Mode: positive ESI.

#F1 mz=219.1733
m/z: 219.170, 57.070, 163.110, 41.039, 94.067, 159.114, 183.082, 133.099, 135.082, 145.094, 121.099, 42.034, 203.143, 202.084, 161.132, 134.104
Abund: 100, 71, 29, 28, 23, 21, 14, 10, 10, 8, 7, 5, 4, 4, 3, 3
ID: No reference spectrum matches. Formula: undetermined. Neutral losses: C4H8 to 163.110. Fragments with one fitting formula: 57.070 C4H9+, 41.039 C3H5+.

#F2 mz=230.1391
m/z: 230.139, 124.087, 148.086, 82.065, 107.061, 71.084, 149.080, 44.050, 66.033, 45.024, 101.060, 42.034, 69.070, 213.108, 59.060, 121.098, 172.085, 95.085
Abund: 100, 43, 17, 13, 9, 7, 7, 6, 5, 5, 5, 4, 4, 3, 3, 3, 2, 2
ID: Ion formula probably C12H16N5+. This spectrum alone may not be enough to confirm it.

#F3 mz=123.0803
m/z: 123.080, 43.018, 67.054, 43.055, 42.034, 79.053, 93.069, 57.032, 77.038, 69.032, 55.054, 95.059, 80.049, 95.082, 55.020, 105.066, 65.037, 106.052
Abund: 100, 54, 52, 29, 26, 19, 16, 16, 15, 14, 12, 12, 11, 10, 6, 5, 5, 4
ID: Ion formula probably C8H11O+. A better scan would help confirm this.
Candidates for C8H10O [M+H]+, with the chance of each: bicyclo[4.1.0]hept-2-ene-7-carbaldehyde, O=CC1C2C=CCCC12, p=7% | spiro[5-oxatricyclo[4.1.0.02,4]heptane-3,1'-cyclopropane], C1C2OC3C(C12)C31CC1, p=4% | 2-cyclopropylcyclobutene-1-carbaldehyde, O=CC1=C(C2CC2)CC1, p=3% | other, p=86%

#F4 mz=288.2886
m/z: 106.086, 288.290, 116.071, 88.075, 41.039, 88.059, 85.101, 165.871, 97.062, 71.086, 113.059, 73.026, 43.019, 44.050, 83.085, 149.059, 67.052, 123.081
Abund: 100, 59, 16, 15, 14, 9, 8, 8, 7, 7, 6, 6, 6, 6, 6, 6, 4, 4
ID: Peaks explained: 106.086 C4H12NO2+, 88.075 C4H10NO+. Ion formula probably C17H38NO2+.
Candidates for C17H34O2 [M+NH4]+, with the chance of each: Methyl hexadecanoate, CCCCCCCCCCCCCCCC(=O)OC, p=26% | FA 17:0, CCCCCCCCCCCCCCCCC(=O)O, p=13% | other, p=61%

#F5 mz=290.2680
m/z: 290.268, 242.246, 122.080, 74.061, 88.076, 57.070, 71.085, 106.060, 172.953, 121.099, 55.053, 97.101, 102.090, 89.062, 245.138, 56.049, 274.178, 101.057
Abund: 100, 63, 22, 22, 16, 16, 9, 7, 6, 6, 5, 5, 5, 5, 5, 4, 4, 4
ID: Assigned ions: 242.246 C15H32NO+, 122.080 C4H12NO3+. Ion formula probably C16H36NO3+.
Candidates for C16H32O3 [M+NH4]+, with the chance of each: hydroxyhexadecanoate, CCCCCCCCCCCCCCC(O)C(=O)O, p=10% | other, p=90%

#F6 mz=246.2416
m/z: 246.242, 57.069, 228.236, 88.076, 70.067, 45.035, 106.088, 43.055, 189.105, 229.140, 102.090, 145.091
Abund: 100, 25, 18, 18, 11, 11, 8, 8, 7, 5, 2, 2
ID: Ion formula probably C14H32NO2+. This spectrum alone may not be enough to confirm it.

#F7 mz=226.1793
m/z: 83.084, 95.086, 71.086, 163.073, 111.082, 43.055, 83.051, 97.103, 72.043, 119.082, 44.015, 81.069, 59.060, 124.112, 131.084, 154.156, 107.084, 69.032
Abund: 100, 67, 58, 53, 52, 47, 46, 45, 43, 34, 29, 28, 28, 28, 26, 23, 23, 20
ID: Fragment formulas: 124.112 C8H14N+, 107.084 C8H11+, 95.086 C7H11+, 81.069 C6H9+, 71.086 C5H11+, 43.055 C3H7+. The ion is C13H24NO2+.

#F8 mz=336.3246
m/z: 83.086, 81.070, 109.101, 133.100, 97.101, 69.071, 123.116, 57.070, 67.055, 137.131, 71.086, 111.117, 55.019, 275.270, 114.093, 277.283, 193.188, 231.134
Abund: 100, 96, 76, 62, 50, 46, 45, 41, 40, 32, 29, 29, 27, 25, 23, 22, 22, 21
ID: Assigned ions: 83.086 C6H11+, 81.070 C6H9+. The ion is C22H42NO+.

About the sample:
Organism or sample type: Homo sapiens
MS platform: 6545 Q-TOF LC/MS
Title: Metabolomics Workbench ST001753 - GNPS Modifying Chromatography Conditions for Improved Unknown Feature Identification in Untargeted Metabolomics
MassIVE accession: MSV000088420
